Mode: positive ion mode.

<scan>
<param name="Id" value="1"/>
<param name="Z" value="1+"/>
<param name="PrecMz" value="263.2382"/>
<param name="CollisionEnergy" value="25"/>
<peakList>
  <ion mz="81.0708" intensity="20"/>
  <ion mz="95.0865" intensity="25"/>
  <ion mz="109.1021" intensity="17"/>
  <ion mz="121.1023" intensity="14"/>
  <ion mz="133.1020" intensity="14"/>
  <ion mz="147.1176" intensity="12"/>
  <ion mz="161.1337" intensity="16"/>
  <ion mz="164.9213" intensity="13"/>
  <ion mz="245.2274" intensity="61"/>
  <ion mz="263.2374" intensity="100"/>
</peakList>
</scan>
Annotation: Losses from the precursor: H2O to 245.2274. Fragments with one fitting formula: 161.1337 C12H17+, 147.1176 C11H15+, 133.1020 C10H13+, 121.1023 C9H13+, 109.1021 C8H13+, 95.0865 C7H11+, 81.0708 C6H9+. Retention 313 s.

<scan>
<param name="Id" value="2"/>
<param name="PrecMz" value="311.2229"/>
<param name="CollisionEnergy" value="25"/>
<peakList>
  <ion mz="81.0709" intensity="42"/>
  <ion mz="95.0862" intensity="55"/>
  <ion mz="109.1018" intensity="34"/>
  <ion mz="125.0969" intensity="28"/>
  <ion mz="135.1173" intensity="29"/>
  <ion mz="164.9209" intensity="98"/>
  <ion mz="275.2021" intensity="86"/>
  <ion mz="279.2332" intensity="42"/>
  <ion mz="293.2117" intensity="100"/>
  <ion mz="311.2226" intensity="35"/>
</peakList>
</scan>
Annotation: The ion is C18H31O4+. Retention 314 s.
Annotated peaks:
- 81.0709: C6H9+
- 95.0862: C7H11+
- 109.1018: C8H13+
- 125.0969: C8H13O+
- 135.1173: C10H15+
- 275.2021: C18H27O2+ (2 H2O lost)
- 311.2226: C18H31O4+ (precursor)

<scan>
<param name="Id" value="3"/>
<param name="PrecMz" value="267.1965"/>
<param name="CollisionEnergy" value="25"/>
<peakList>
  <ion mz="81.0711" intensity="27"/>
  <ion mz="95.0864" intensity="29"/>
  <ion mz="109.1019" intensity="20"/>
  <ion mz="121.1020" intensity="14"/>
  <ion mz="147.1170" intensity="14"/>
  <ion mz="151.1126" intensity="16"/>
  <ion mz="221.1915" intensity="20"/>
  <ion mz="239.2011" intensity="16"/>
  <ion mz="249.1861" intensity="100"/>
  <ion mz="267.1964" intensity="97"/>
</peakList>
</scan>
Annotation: The ion is C16H27O3+. Retention 314 s.
Annotated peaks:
- 81.0711: C6H9+
- 95.0864: C7H11+
- 109.1019: C8H13+
- 121.1020: C9H13+
- 151.1126: C10H15O+
- 221.1915: C15H25O+ (CH2O2 lost)
- 267.1964: C16H27O3+ (precursor)

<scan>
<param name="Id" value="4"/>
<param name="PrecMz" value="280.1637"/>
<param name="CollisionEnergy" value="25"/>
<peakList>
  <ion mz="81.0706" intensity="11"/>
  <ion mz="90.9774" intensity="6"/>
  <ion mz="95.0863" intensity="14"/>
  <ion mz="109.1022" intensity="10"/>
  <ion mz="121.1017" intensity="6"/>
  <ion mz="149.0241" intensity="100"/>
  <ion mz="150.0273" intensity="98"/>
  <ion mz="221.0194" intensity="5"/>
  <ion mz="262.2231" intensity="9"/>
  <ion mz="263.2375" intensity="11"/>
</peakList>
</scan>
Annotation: Tentatively Butyl isobutyl phthalate, CCCCOC(=O)c1ccccc1C(=O)OCC(C)C or a related isomer (C16H22O4, [M+H]+). The selected precursor is its M+1 isotope peak. The spectrum may be mixed. Retention 314 s.

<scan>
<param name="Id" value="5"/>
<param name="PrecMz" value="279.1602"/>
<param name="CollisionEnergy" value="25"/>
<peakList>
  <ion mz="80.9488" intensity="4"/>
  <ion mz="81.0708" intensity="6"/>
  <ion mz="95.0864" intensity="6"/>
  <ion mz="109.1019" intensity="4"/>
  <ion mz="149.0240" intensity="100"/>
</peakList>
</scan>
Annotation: C16H23O4+; most likely C16H22O4 as [M+H]+. No structure assigned. Likely class: Benzene and substituted derivatives. Retention 314 s.
Ranked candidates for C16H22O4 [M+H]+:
- Dibutyl phthalate, CCCCOC(=O)c1ccccc1C(=O)OCCCC (0.30)
- Diisobutyl phthalate, CC(C)COC(=O)c1ccccc1C(=O)OCC(C)C (0.07)
- MEHP, CCCCC(CC)COC(=O)c1ccccc1C(=O)O (0.05)
- not listed (0.58)
Annotated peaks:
- 81.0708: C6H9+
- 95.0864: C7H11+
- 109.1019: C8H13+
- 149.0240: C8H5O3+

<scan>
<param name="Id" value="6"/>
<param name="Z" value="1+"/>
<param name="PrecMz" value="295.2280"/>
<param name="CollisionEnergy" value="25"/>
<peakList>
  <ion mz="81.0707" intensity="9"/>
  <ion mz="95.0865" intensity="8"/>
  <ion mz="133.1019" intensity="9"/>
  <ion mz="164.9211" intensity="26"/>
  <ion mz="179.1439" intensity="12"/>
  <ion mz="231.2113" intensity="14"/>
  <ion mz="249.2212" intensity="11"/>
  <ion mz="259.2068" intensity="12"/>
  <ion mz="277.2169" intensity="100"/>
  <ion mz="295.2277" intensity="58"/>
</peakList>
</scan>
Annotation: The ion is C18H31O3+. Retention 314 s.

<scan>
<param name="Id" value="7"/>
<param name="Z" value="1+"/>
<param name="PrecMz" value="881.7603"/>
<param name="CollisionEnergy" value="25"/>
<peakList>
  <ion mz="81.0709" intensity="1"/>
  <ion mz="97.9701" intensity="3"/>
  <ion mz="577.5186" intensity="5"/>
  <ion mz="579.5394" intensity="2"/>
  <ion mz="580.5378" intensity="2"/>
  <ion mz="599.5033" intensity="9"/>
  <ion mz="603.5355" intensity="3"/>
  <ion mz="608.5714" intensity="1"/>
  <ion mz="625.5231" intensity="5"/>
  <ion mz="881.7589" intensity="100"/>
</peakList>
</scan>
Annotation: Fragments with one fitting formula: 81.0709 C6H9+. Retention 315 s.

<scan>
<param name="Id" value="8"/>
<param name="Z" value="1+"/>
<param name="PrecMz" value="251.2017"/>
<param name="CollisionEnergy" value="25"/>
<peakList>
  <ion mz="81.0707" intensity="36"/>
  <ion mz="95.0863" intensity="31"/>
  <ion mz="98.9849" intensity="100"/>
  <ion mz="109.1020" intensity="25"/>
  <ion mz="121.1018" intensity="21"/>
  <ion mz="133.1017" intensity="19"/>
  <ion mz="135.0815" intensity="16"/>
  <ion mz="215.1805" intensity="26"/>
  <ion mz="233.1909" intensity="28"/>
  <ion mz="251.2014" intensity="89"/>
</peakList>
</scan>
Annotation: The ion is C16H27O2+. Retention 315 s.
Annotated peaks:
- 81.0707: C6H9+
- 95.0863: C7H11+
- 109.1020: C8H13+
- 121.1018: C9H13+
- 133.1017: C10H13+
- 135.0815: C9H11O+
- 215.1805: C16H23+ (2 H2O lost)
- 251.2014: C16H27O2+ (precursor)

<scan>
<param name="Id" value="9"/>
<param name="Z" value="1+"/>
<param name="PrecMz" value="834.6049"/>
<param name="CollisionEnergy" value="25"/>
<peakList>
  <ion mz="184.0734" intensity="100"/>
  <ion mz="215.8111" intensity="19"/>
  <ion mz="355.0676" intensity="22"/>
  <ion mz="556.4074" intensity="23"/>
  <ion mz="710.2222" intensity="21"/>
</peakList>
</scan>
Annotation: Tentative composition C48H85NO8P+. Retention 315 s.

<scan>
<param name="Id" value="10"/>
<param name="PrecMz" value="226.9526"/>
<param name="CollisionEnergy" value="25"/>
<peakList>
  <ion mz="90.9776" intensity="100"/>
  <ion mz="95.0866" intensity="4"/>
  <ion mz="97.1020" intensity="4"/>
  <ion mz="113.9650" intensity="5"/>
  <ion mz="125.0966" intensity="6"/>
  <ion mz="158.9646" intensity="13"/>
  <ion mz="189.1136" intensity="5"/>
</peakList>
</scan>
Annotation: Likely salt cluster ion: C3HO4F3Na3+. The spectrum may be mixed. Retention 315 s.

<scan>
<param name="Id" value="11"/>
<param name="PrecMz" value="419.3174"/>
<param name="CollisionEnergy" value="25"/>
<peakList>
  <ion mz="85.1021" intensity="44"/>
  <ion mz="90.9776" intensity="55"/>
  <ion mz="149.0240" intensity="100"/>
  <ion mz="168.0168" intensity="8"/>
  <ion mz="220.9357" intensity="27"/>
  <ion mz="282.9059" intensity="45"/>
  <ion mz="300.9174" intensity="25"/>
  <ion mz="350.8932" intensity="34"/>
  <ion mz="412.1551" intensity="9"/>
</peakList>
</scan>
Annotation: C26H43O4+; most likely C26H42O4 as [M+H]+. No structure assigned. Some main peaks are unassigned, so the spectrum may be mixed. Retention 315 s.

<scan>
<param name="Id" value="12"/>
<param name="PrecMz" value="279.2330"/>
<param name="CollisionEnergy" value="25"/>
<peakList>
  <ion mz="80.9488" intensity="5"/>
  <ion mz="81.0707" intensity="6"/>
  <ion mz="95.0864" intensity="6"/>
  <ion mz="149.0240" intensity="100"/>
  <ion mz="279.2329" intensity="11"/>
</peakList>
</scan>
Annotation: The ion is C18H31O2+. Some main peaks are unassigned, so the spectrum may be mixed. The spectrum may be mixed. Retention 316 s.

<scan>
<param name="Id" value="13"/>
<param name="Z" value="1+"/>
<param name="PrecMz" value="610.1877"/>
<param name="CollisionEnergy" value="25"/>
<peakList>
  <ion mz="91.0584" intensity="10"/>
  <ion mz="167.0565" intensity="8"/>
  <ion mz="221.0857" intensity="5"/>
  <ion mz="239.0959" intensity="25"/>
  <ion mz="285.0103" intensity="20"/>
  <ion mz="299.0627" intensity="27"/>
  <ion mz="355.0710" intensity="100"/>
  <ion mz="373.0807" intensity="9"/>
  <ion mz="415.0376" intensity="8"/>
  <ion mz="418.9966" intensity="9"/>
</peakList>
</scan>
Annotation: Likely siloxane background ion. Retention 316 s.

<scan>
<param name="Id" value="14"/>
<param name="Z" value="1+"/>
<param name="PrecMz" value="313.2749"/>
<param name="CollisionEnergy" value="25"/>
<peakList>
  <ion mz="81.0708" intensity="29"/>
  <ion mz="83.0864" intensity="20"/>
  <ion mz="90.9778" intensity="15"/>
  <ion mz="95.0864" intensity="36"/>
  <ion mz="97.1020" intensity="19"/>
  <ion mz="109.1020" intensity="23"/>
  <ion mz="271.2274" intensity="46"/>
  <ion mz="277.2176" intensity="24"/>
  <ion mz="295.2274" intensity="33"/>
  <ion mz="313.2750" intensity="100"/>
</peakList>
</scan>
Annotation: The ion is C19H37O3+. Possibly formed in the source. Retention 316 s.
Annotated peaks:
- 81.0708: C6H9+
- 83.0864: C6H11+
- 95.0864: C7H11+
- 97.1020: C7H13+
- 109.1020: C8H13+
- 313.2750: C19H37O3+ (precursor)

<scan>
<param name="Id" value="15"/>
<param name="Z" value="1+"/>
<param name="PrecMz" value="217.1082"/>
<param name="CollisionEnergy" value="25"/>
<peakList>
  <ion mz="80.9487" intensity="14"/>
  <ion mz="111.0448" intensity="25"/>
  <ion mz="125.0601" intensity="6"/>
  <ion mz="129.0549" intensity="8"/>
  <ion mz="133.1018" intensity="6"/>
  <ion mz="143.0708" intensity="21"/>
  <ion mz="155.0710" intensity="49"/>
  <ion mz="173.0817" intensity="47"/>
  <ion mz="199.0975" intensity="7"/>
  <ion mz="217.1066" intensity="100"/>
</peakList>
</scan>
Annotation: Candidate ion formulas, none certain: C10H17O5+, score 0.91. Assuming C10H17O5+: fragments: 199.0975 C10H15O4+, 173.0817 C8H13O4+, 155.0710 C8H11O3+, 143.0708 C7H11O3+, 129.0549 C6H9O3+, 125.0601 C7H9O2+, 111.0448 C6H7O2+. Losses from the precursor: H2O to 199.0975. Retention 316 s.

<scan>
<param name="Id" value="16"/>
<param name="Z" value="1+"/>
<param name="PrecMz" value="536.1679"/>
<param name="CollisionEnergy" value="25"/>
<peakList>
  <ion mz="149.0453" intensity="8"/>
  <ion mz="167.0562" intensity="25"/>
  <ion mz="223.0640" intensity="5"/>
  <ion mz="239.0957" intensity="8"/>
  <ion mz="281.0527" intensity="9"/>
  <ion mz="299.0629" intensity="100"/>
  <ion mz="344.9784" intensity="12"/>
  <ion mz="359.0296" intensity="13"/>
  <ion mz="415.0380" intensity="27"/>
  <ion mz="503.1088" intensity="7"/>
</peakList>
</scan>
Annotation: Likely siloxane background ion. Retention 317 s.

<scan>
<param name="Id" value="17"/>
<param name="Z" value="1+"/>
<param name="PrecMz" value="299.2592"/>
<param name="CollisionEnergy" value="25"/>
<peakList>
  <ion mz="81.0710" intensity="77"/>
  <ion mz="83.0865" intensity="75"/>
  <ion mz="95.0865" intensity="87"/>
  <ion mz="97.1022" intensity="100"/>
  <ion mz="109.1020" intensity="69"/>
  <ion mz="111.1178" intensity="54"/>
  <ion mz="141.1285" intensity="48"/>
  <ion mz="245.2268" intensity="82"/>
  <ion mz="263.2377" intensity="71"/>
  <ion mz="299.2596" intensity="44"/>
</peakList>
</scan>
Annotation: C18H35O3+; most likely C18H34O3 as [M+H]+. No structure assigned. Retention 317 s.
Ranked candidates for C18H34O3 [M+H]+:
- FA 18:1+1O, CCCCCCCCC1OC1CCCCCCCC(=O)O (0.11)
- 10-Oxooctadecanoic acid, CCCCCCCCC(=O)CCCCCCCCC(=O)O (0.05)
- 12-Oxooctadecanoic acid, CCCCCCC(=O)CCCCCCCCCCC(=O)O (0.04)
- not listed (0.80)
Annotated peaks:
- 81.0710: C6H9+
- 83.0865: C6H11+
- 95.0865: C7H11+
- 97.1022: C7H13+
- 109.1020: C8H13+
- 111.1178: C8H15+
- 141.1285: C9H17O+
- 299.2596: C18H35O3+ (precursor)

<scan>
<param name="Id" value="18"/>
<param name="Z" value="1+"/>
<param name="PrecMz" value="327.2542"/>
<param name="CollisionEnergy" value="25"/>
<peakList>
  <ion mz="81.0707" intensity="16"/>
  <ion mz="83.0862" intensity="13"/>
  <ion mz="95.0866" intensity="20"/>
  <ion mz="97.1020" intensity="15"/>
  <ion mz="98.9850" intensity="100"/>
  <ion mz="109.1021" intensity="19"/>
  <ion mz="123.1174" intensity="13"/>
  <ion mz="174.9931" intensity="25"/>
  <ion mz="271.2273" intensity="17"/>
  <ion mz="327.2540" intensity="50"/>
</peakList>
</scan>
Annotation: The ion is C19H35O4+. A better scan would help confirm this. Retention 318 s.

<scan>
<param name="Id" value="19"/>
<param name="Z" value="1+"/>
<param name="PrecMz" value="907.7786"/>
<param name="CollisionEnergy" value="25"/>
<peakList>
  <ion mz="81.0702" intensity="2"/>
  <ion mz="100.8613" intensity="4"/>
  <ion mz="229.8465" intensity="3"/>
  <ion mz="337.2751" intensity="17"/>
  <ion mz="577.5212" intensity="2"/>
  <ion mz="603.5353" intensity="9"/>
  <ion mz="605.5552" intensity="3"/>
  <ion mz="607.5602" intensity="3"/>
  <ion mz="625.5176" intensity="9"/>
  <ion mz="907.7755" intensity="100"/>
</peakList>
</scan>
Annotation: Tentative composition C57H104NaO6+. Retention 318 s.
Annotated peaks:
- 81.0702: C6H9+
- 337.2751: C19H38NaO3+
- 577.5212: C35H70NaO4+
- 603.5353: C37H72NaO4+
- 907.7755: C57H104NaO6+ (precursor)

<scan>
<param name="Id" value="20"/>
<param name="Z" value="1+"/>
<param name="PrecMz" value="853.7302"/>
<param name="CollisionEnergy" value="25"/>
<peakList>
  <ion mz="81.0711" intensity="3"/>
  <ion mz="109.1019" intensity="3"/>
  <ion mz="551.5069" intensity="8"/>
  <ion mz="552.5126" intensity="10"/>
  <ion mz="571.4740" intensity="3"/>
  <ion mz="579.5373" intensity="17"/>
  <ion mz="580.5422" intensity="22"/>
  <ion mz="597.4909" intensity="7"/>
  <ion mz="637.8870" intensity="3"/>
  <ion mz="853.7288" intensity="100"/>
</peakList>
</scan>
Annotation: Tentative composition C53H98NaO6+. Likely class: Glycerolipids. Retention 318 s.
Annotated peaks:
- 81.0711: C6H9+
- 109.1019: C8H13+
- 571.4740: C35H64NaO4+
- 579.5373: C35H72NaO4+
- 597.4909: C37H66NaO4+
- 853.7288: C53H98NaO6+ (precursor)

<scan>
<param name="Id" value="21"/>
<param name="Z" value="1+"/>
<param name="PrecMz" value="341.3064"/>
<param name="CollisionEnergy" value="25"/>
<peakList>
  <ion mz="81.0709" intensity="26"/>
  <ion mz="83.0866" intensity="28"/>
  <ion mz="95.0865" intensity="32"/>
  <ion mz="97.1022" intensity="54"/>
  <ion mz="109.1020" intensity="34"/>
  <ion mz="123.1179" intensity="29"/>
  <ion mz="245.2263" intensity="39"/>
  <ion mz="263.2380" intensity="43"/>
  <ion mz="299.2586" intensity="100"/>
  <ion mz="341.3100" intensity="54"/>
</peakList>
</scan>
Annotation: C21H41O3+; most likely C21H40O3 as [M+H]+. No structure assigned. Retention 318 s.

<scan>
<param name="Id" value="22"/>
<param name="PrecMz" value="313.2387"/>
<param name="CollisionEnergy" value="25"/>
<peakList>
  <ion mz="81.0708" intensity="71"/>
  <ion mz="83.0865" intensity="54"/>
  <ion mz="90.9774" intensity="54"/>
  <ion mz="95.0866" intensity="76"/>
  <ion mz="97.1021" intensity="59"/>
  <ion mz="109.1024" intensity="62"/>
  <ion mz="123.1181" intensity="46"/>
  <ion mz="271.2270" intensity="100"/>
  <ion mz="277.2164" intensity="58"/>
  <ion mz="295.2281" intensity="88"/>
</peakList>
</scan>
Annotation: The ion is C18H33O4+. The spectrum may be mixed. Retention 319 s.
Annotated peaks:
- 81.0708: C6H9+
- 83.0865: C6H11+
- 95.0866: C7H11+
- 97.1021: C7H13+
- 109.1024: C8H13+
- 123.1181: C9H15+

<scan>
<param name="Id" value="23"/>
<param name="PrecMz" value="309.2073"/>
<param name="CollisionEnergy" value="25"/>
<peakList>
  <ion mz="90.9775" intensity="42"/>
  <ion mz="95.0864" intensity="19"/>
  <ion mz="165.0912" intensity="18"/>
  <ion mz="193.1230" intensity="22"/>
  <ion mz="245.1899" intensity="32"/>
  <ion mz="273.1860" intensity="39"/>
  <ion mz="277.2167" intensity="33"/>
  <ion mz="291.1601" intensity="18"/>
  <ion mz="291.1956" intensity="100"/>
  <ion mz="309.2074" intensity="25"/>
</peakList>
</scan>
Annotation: Tentative composition C18H29O4+. The call may need more than this one scan. Retention 319 s.

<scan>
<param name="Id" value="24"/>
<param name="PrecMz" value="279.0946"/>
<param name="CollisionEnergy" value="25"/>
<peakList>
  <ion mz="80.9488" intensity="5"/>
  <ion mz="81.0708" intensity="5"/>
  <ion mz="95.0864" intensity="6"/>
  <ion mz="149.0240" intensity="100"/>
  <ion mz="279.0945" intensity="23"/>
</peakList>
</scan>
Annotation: Tentative composition C18H16OP+. The call may need more than this one scan. Some main peaks are unassigned, so the spectrum may be mixed. The spectrum may be mixed. Retention 319 s.

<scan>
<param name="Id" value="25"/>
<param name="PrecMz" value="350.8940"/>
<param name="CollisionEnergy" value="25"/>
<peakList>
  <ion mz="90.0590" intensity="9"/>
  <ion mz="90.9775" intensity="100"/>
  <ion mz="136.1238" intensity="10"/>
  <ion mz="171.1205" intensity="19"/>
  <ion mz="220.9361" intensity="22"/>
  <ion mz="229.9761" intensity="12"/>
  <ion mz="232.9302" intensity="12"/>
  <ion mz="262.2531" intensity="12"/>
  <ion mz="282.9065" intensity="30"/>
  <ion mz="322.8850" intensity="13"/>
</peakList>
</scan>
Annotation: Likely inorganic or metal-containing ion. Retention 319 s.

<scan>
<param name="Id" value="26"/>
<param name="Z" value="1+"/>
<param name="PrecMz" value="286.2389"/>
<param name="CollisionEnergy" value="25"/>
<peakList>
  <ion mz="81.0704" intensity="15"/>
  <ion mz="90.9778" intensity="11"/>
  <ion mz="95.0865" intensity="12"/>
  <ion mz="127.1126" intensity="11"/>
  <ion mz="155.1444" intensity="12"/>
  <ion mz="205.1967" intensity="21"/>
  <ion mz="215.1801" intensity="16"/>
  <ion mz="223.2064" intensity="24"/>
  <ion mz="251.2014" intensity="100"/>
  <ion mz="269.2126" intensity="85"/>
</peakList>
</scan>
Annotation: C16H32NO3+; most likely C16H28O3 as [M+NH4]+. No structure assigned. Retention 319 s.
Annotated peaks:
- 81.0704: C6H9+
- 95.0865: C7H11+
- 127.1126: C8H15O+
- 155.1444: C10H19O+
- 205.1967: C15H25+ (CH7NO3 lost)
- 269.2126: C16H29O3+ (NH3 lost)

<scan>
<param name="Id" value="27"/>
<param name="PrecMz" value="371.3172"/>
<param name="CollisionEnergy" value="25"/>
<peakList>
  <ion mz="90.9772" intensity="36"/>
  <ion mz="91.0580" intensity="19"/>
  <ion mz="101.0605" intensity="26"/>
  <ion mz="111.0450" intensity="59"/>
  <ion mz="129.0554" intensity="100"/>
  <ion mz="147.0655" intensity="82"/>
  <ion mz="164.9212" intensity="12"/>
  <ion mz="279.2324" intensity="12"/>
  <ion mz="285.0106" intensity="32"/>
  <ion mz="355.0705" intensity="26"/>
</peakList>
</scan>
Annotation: [M+H]+ of C22H42O4; best candidate, uncertain: Di(2-ethylhexyl) adipate, CCCCC(CC)COC(=O)CCCCC(=O)OCC(CC)CCCC. Likely class: Fatty Acyls. A better scan would help confirm this. Retention 319 s.
Ranked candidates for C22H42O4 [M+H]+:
- Di(2-ethylhexyl) adipate, CCCCC(CC)COC(=O)CCCCC(=O)OCC(CC)CCCC (0.66)
- bis(2,2,4-trimethylpentyl) hexanedioate, CC(C)CC(C)(C)COC(=O)CCCCC(=O)OCC(C)(C)CC(C)C (0.04)
- Dioctyl adipate, CCCCCCCCOC(=O)CCCCC(=O)OCCCCCCCC (0.03)
- not listed (0.27)
Annotated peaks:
- 101.0605: C5H9O2+
- 111.0450: C6H7O2+
- 129.0554: C6H9O3+
- 147.0655: C6H11O4+

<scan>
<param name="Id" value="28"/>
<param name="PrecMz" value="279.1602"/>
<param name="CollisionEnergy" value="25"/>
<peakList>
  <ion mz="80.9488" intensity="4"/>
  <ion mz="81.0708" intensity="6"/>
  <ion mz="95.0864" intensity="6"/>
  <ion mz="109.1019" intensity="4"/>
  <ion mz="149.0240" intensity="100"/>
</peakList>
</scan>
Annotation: C16H23O4+; most likely C16H22O4 as [M+H]+. No structure assigned. Likely class: Benzene and substituted derivatives. Retention 321 s.
Ranked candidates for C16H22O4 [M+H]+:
- Dibutyl phthalate, CCCCOC(=O)c1ccccc1C(=O)OCCCC (0.30)
- Diisobutyl phthalate, CC(C)COC(=O)c1ccccc1C(=O)OCC(C)C (0.08)
- not listed (0.62)
Annotated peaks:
- 81.0708: C6H9+
- 95.0864: C7H11+
- 109.1019: C8H13+
- 149.0240: C8H5O3+

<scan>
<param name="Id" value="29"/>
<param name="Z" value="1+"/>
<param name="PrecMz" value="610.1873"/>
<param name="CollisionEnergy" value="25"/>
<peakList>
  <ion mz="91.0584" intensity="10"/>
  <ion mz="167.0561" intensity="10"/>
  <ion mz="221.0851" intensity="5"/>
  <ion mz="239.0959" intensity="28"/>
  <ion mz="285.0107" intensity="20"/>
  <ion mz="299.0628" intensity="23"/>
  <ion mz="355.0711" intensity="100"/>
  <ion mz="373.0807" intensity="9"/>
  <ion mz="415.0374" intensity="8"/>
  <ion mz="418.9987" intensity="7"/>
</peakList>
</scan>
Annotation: Likely siloxane background ion. Retention 322 s.

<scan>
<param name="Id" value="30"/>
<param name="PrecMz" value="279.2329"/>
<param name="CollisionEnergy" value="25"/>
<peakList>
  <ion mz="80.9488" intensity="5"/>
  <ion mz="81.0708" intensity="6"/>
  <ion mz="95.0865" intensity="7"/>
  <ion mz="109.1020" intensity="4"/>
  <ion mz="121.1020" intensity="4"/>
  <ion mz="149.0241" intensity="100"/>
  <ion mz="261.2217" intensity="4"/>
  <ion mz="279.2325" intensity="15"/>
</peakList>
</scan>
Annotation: The ion is C18H31O2+. Some main peaks are unassigned, so the spectrum may be mixed. The spectrum may be mixed. Retention 322 s.

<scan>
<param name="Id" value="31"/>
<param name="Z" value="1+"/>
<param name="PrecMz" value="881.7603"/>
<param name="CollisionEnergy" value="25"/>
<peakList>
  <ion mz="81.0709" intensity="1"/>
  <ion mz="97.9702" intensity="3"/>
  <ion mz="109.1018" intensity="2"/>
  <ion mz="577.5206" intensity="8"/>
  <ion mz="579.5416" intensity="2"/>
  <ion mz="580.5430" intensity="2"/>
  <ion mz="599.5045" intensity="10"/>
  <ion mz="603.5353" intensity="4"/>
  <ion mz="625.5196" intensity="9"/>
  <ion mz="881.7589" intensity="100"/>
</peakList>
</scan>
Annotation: Fragments with one fitting formula: 109.1018 C8H13+, 81.0709 C6H9+. Retention 322 s.

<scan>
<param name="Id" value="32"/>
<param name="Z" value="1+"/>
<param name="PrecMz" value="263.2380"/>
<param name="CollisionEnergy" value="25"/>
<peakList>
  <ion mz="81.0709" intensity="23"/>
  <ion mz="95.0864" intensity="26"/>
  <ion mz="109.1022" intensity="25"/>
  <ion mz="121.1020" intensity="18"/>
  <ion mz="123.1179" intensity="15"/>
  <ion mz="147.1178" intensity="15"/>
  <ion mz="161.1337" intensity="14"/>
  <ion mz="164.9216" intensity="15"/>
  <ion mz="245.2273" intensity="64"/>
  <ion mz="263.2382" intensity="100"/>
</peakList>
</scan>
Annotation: The ion is C18H31O+. Likely class: Fatty Acyls. Retention 323 s.
Annotated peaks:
- 81.0709: C6H9+
- 95.0864: C7H11+
- 109.1022: C8H13+
- 121.1020: C9H13+
- 123.1179: C9H15+
- 147.1178: C11H15+
- 161.1337: C12H17+
- 263.2382: C18H31O+ (precursor)

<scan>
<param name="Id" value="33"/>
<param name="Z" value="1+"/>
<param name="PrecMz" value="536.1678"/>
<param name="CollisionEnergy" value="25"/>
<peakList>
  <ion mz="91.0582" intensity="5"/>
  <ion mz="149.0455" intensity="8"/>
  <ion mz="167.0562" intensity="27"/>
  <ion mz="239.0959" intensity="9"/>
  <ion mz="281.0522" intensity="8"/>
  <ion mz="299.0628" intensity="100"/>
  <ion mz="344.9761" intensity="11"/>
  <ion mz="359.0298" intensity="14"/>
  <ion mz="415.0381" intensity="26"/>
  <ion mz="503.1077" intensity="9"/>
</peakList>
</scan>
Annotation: Likely siloxane background ion. Retention 323 s.

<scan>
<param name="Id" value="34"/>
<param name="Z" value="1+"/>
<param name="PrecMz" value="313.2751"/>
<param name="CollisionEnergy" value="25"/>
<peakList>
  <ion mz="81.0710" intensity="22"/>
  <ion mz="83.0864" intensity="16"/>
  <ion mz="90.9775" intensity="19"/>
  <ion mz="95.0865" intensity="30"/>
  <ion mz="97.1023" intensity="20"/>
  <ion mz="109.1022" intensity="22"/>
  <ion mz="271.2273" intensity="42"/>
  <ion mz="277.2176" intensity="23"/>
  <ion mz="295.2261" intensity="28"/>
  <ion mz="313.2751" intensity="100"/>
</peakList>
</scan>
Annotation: The ion is C19H37O3+. Retention 324 s.
Annotated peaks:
- 81.0710: C6H9+
- 83.0864: C6H11+
- 95.0865: C7H11+
- 97.1023: C7H13+
- 109.1022: C8H13+
- 313.2751: C19H37O3+ (precursor)

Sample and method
Source: Mus musculus
Instrument: Thermo Q Exactive Plus Orbitrap
Genotype: LBP overexpression knock-in (LBP KI/KI)
Time: 16 weeks
Treatment: normal diet
Material: liver
Method: positive mode, reversed phase C18
This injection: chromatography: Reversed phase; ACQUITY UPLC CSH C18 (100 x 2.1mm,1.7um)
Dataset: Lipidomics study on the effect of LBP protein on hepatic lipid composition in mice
